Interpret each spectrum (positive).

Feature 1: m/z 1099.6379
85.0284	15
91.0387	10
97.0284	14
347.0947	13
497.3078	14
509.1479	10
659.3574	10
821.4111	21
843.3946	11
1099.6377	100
Small ions: 97.0284 C5H5O2+, 91.0387 C3H7O3+, 85.0284 C4H5O2+. RT 9.1 min.

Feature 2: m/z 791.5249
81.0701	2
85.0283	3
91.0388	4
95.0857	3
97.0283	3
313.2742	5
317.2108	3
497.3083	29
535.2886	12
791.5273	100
Ion formula probably C43H76NaO11+. RT 9.2 min.
Peaks:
  81.0701 = C6H9+
  85.0283 = C4H5O2+
  91.0388 = C3H7O3+
  95.0857 = C7H11+
  97.0283 = C5H5O2+
  313.2742 = C19H37O3+
  317.2108 = C20H29O3+
  497.3083 = C25H46NaO8+
  535.2886 = C27H44NaO9+
  791.5273 = C43H76NaO11+ precursor

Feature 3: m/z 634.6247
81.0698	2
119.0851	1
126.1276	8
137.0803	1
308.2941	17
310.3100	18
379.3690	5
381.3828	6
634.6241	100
Small ions: 126.1276 C8H16N+, 119.0851 C9H11+, 81.0698 C6H9+. Tentative formulas, best first: C40H80N3O2+ (score 0.12, explains 94%). RT 9.2 min.

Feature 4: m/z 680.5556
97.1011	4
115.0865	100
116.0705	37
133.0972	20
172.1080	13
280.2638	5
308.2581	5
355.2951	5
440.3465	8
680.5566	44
Ion formula probably C39H74N3O6+. RT 9.2 min.
Peaks:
  97.1011 = C7H13+
  115.0865 = C5H11N2O+
  116.0705 = C5H10NO2+
  133.0972 = C5H13N2O2+
  172.1080 = C7H14N3O2+
  280.2638 = C18H34NO+
  308.2581 = C19H34NO2+
  355.2951 = C20H39N2O3+
  440.3465 = C24H46N3O4+
  680.5566 = C39H74N3O6+ precursor

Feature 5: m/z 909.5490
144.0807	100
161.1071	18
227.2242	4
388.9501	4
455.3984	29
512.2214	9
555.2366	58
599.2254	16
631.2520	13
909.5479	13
Small ions: 161.1071 C10H13N2+, 144.0807 C10H10N+. RT 9.2 min.

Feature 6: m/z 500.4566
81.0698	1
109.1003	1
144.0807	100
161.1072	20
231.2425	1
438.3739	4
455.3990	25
Tentatively Tryptamide 482.4, CCCCCCCCCCCCCCCCCCCCCC(=O)NCCc1c[nH]c2ccccc12 or a related isomer (C32H54N2O, [M+NH4]+). Likely class: Indoles and derivatives. RT 9.2 min.
Chance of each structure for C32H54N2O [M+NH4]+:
  Tryptamide 482.4, CCCCCCCCCCCCCCCCCCCCCC(=O)NCCc1c[nH]c2ccccc12, p=0.56
  something else, p=0.44
Peaks:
  144.0807 = C10H10N+
  161.1072 = C10H13N2+
  455.3990 = C30H51N2O+ loss of C2H7N

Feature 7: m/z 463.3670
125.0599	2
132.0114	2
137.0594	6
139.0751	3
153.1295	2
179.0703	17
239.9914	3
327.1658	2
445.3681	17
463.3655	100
Small ions: 125.0599 C7H9O2+. RT 9.3 min.

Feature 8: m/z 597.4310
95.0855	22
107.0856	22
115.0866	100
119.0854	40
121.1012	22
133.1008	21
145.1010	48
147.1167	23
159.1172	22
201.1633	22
Small ions: 159.1172 C12H15+, 147.1167 C11H15+, 145.1010 C11H13+, 133.1008 C10H13+, 121.1012 C9H13+, 119.0854 C9H11+, 115.0866 C5H11N2O+, 107.0856 C8H11+, 95.0855 C7H11+. RT 9.3 min.

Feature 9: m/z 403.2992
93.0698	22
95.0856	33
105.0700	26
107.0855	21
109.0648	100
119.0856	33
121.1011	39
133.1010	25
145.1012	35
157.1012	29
Tentative formulas, best first: C29H39O+ (score 0.71, explains 100%); C21H43N2O3S+ (score 0.28, explains 100%). Assuming C29H39O+: assigned ions: 157.1012 C12H13+, 145.1012 C11H13+, 133.1010 C10H13+, 121.1011 C9H13+, 119.0856 C9H11+, 109.0648 C7H9O+, 107.0855 C8H11+, 105.0700 C8H9+, 95.0856 C7H11+, 93.0698 C7H9+. RT 9.3 min.

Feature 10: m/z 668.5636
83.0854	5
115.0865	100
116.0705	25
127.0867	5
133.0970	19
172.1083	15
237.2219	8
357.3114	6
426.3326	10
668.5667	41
Small ions: 133.0970 C5H13N2O2+, 116.0705 C5H10NO2+, 115.0865 C5H11N2O+. RT 9.4 min.

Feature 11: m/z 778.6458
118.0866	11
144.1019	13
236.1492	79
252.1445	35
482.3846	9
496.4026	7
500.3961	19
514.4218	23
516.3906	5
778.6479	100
Small ions: 144.1019 C7H14NO2+, 118.0866 C5H12NO2+. RT 9.4 min.

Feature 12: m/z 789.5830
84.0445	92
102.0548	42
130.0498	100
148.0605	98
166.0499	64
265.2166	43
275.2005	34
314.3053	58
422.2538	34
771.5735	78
Losses from the precursor: H2O to 771.5735. Small ions: 148.0605 C5H10NO4+, 130.0498 C5H8NO3+, 102.0548 C4H8NO2+, 84.0445 C4H6NO+. Possible markers: 84.0445 (glutamate or glutamine fragment). RT 9.6 min.

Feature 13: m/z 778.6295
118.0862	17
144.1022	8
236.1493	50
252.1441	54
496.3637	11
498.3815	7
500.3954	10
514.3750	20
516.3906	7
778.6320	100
Small ions: 144.1022 C7H14NO2+, 118.0862 C5H12NO2+. RT 9.7 min.

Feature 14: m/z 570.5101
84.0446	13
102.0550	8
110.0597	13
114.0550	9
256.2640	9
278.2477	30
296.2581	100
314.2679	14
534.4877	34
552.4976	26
Tentatively the lipid Cer 34:1;O4 (C34H67NO5, [M+H]+). RT 9.7 min.
Peaks:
  84.0446 = C4H6NO+
  102.0550 = C4H8NO2+
  110.0597 = C6H8NO+
  114.0550 = C5H8NO2+
  256.2640 = C16H34NO+
  278.2477 = C18H32NO+
  296.2581 = C18H34NO2+
  314.2679 = C18H36NO3+
  534.4877 = C34H64NO3+ loss of 2 H2O
  552.4976 = C34H66NO4+ loss of H2O

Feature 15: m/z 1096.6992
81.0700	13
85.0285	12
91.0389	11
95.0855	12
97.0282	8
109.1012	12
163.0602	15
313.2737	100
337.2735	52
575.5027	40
Small ions: 163.0602 C6H11O5+, 109.1012 C8H13+, 97.0282 C5H5O2+, 95.0855 C7H11+, 91.0389 C3H7O3+, 85.0285 C4H5O2+, 81.0700 C6H9+. Possible markers: 163.0602 (hexose oxonium). RT 9.7 min.

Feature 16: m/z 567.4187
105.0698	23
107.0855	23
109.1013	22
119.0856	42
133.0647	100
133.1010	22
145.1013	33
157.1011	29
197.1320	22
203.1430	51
Tentatively 4'-hydroxyechinenone, CC(C=CC=C(C)C=CC1=C(C)C(=O)CCC1(C)C)=CC=CC=C(C)C=CC=C(C)C=CC1=C(C)C(O)CCC1(C)C or a related isomer (C40H54O2, [M+H]+). Likely class: Prenol lipids. RT 9.8 min.
Chance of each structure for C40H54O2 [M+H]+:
  3'-Hydroxyechinenone, CC(C=CC=C(C)C=CC1=C(C)CC(O)CC1(C)C)=CC=CC=C(C)C=CC=C(C)C=CC1=C(C)C(=O)CCC1(C)C, p=0.17
  4'-hydroxyechinenone, CC(C=CC=C(C)C=CC1=C(C)C(=O)CCC1(C)C)=CC=CC=C(C)C=CC=C(C)C=CC1=C(C)C(O)CCC1(C)C, p=0.10
  CC(C=CC=C(C)C=CC1=C(C)C(=O)CCC1(C)C)=CC=CC=C(C)C=CC=C(C)C=CC1=C(C)CCC(O)C1(C)C, p=0.04
  something else, p=0.69
Peaks:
  105.0698 = C8H9+
  107.0855 = C8H11+
  109.1013 = C8H13+
  119.0856 = C9H11+
  133.0647 = C9H9O+
  133.1010 = C10H13+
  145.1013 = C11H13+
  157.1011 = C12H13+
  197.1320 = C15H17+
  203.1430 = C14H19O+

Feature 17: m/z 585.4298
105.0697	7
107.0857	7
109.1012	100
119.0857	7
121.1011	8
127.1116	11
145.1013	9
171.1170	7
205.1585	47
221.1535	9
Ion C40H57O3+, likely [M+H]+ of C40H56O3; structure open. RT 9.8 min.
Chance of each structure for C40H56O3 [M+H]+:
  CC(=O)CCCC(C)(C)C(=O)C=CC(C)=CC=CC(C)=CC=CC=C(C)C=CC=C(C)C=CC12OC1(C)CCCC2(C)C, p=0.08
  CC(C#CC1=C(C)CC(O)CC1(C)C)=CCCC(C)=CC=CC=C(C)C=CC=C(C)C=CC12OC1(C)CC(O)CC2(C)C, p=0.07
  capsanthin, CC(C=CC=C(C)C=CC(=O)C1(C)CC(O)CC1(C)C)=CC=CC=C(C)C=CC=C(C)C=CC1=C(C)CC(O)CC1(C)C, p=0.05
  something else, p=0.80
Peaks:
  105.0697 = C8H9+
  107.0857 = C8H11+
  109.1012 = C8H13+
  119.0857 = C9H11+
  121.1011 = C9H13+
  127.1116 = C8H15O+
  145.1013 = C11H13+
  171.1170 = C13H15+
  205.1585 = C14H21O+
  221.1535 = C14H21O2+

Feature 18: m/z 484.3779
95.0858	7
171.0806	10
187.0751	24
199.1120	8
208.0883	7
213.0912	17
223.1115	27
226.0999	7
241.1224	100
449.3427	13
Ion C31H50NO3+, likely [M+NH4]+ of C31H46O3; structure open. RT 9.8 min.
Chance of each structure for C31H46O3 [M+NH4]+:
  omega-hydroxyphylloquinone, CC(=CCC1=C(C)C(=O)c2ccccc2C1=O)CCCC(C)CCCC(C)CCCC(C)CO, p=0.11
  Phytonadione epoxide, (E,2S,3R)-, CC(=CCC12OC1(C)C(=O)c1ccccc1C2=O)CCCC(C)CCCC(C)CCCC(C)C, p=0.11
  CC(=CCC1=C(C)C(=O)c2ccccc2C1=O)CC(O)CC(C)CCCC(C)CCCC(C)C, p=0.04
  CC1=C(CC2OC2(C)CCCC(C)CCCC(C)CCCC(C)C)C(=O)c2ccccc2C1=O, p=0.03
  something else, p=0.71
Peaks:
  95.0858 = C7H11+
  171.0806 = C12H11O+
  187.0751 = C12H11O2+
  199.1120 = C14H15O+
  213.0912 = C14H13O2+
  223.1115 = C16H15O+
  241.1224 = C16H17O2+
  449.3427 = C31H45O2+ loss of H2O + NH3

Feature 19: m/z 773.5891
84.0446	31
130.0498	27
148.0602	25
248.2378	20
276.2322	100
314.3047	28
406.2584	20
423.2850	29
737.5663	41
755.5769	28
Losses from the precursor: H2O to 755.5769, 2 H2O to 737.5663. Small ions: 130.0498 C5H8NO3+, 84.0446 C4H6NO+. Possible markers: 84.0446 (glutamate or glutamine fragment). RT 9.8 min.

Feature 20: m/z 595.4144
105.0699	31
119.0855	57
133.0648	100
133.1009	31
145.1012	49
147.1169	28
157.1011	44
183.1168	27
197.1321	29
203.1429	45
Ion formula probably C41H55O3+. RT 9.9 min.
Peaks:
  105.0699 = C8H9+
  119.0855 = C9H11+
  133.0648 = C9H9O+
  133.1009 = C10H13+
  145.1012 = C11H13+
  147.1169 = C11H15+
  157.1011 = C12H13+
  183.1168 = C14H15+
  197.1321 = C15H17+
  203.1429 = C14H19O+

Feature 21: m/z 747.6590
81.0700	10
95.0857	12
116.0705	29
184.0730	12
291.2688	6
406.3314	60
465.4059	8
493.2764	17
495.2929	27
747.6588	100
Small ions: 116.0705 C5H10NO2+, 95.0857 C7H11+, 81.0700 C6H9+. RT 10.0 min.

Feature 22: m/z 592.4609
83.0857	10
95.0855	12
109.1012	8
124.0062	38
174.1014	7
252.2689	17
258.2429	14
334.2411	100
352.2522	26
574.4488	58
Tentatively CC(C)CCCCCCCCCCCC(O)C(CS(=O)(=O)O)NC(=O)C(O)CCCCCCCCCCC(C)C or a related isomer (C32H65NO6S, [M+H]+). Likely class: Fatty Acyls. RT 10.0 min.
Chance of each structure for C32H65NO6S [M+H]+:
  CC(C)CCCCCCCCCCCC(O)C(CS(=O)(=O)O)NC(=O)C(O)CCCCCCCCCCC(C)C, p=0.40
  CCCCCCCCCCCCCCC(O)C(CS(=O)(=O)O)NC(=O)C(O)CCCCCCCCCCCCC, p=0.10
  something else, p=0.50
Peaks:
  83.0857 = C6H11+
  95.0855 = C7H11+
  109.1012 = C8H13+
  124.0062 = C2H6NO3S+
  252.2689 = C17H34N+
  258.2429 = C15H32NO2+
  334.2411 = C17H36NO3S+
  352.2522 = C17H38NO4S+
  574.4488 = C32H64NO5S+ loss of H2O

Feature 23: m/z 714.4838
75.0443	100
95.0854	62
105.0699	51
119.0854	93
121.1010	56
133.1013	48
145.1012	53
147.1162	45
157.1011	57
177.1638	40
Small ions: 157.1011 C12H13+, 147.1162 C11H15+, 145.1012 C11H13+, 133.1013 C10H13+, 121.1010 C9H13+, 119.0854 C9H11+, 105.0699 C8H9+, 95.0854 C7H11+, 75.0443 C3H7O2+. Tentative formulas, best first: C42H69NO6P+ (score 0.15, explains 100%). RT 10.0 min.

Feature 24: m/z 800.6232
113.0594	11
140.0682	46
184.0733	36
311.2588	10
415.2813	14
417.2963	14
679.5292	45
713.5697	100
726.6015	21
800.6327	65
Small ions: 113.0594 C6H9O2+. RT 10.1 min.

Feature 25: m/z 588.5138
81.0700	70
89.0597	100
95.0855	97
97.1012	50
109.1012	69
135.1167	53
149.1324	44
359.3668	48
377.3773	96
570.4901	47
Small ions: 149.1324 C11H17+, 135.1167 C10H15+, 109.1012 C8H13+, 97.1012 C7H13+, 95.0855 C7H11+, 89.0597 C4H9O2+, 81.0700 C6H9+. Possible markers: 89.0597 (polyethylene glycol unit). RT 10.1 min.

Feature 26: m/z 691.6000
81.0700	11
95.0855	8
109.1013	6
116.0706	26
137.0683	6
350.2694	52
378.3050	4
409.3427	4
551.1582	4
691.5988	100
Small ions: 116.0706 C5H10NO2+, 109.1013 C8H13+, 95.0855 C7H11+, 81.0700 C6H9+. Tentative formulas, best first: C42H79N2O5+ (score 0.18, explains 78%). RT 10.2 min.

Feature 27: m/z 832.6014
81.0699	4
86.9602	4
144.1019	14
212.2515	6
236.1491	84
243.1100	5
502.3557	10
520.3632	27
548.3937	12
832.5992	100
Small ions: 144.1019 C7H14NO2+, 81.0699 C6H9+. RT 10.2 min.

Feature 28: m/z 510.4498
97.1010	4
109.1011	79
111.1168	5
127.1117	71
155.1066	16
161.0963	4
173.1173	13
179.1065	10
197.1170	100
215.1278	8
Small ions: 173.1173 C9H17O3+, 155.1066 C9H15O2+, 127.1117 C8H15O+, 111.1168 C8H15+, 109.1011 C8H13+. Tentative formulas, best first: C31H60NO4+ (score 0.45, explains 90%). RT 10.2 min.

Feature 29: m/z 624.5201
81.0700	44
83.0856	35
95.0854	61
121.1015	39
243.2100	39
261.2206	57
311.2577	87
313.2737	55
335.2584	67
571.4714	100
Ion formula probably C37H70NO6+. RT 10.3 min.
Peaks:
  81.0700 = C6H9+
  83.0856 = C6H11+
  95.0854 = C7H11+
  121.1015 = C9H13+
  243.2100 = C18H27+
  261.2206 = C18H29O+
  311.2577 = C19H35O3+
  313.2737 = C19H37O3+
  335.2584 = C21H35O3+
  571.4714 = C37H63O4+ loss of 2 H2O + NH3

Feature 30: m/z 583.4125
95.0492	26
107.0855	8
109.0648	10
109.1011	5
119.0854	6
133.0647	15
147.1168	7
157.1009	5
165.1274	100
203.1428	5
Tentative formulas, best first: C33H60O6P+ (score 0.59, explains 100%); C40H55O3+ (score 0.22, explains 100%). Top candidate: [M+H]+ of C33H59O6P. Assuming C33H60O6P+: main product ions: 203.1428 C14H19O+, 165.1274 C11H17O+, 157.1009 C12H13+, 147.1168 C11H15+, 133.0647 C9H9O+, 119.0854 C9H11+, 109.1011 C8H13+, 109.0648 C7H9O+, 107.0855 C8H11+, 95.0492 C6H7O+. RT 10.4 min.

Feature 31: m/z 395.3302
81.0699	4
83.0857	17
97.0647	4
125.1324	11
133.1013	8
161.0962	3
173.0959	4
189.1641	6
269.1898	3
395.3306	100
Ion C28H43O+, likely [M+H]+ of C28H42O; structure open. RT 10.4 min.
Chance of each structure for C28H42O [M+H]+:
  CC(C)C(C)C=CC(C)C1CCC2C3C=CC4=CC(=O)CCC4(C)C3CCC12C, p=0.23
  CC(C)C(C)C=CC(C)C1CCCC23C=CC4=CC(=O)CCC4(C)C2CCC13C, p=0.06
  something else, p=0.71
Peaks:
  81.0699 = C6H9+
  83.0857 = C6H11+
  97.0647 = C6H9O+
  125.1324 = C9H17+
  133.1013 = C10H13+
  161.0962 = C11H13O+
  173.0959 = C12H13O+
  189.1641 = C14H21+
  269.1898 = C19H25O+
  395.3306 = C28H43O+ precursor

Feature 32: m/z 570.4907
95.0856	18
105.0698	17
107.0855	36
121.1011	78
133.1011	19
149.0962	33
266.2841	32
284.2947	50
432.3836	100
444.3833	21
Small ions: 149.0962 C10H13O+, 133.1011 C10H13+, 121.1011 C9H13+, 107.0855 C8H11+, 105.0698 C8H9+, 95.0856 C7H11+. Tentative formulas, best first: C34H68NO3S+ (score 0.12, explains 81%). RT 10.4 min.

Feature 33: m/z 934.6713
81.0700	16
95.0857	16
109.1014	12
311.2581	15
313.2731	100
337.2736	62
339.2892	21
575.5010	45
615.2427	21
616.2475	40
Small ions: 109.1014 C8H13+, 95.0857 C7H11+, 81.0700 C6H9+. RT 10.5 min.

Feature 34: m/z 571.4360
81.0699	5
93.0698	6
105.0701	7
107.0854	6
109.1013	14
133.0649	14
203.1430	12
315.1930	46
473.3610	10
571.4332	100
Ion formula probably C36H59O5+. RT 10.5 min.
Peaks:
  81.0699 = C6H9+
  93.0698 = C7H9+
  105.0701 = C8H9+
  107.0854 = C8H11+
  109.1013 = C8H13+
  133.0649 = C9H9O+
  203.1430 = C14H19O+
  473.3610 = C30H49O4+ loss of C6H10O
  571.4332 = C36H59O5+ precursor

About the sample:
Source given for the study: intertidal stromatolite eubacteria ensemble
Mass spectrometer: Q Exactive
Preparation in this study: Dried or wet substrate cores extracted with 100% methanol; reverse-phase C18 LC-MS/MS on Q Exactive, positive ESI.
Extract: methanol (100%)
Method: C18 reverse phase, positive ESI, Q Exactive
Core depth: top
Time: day 2
Setting: Middle of pool
Material: stromatolite substrate core
Project: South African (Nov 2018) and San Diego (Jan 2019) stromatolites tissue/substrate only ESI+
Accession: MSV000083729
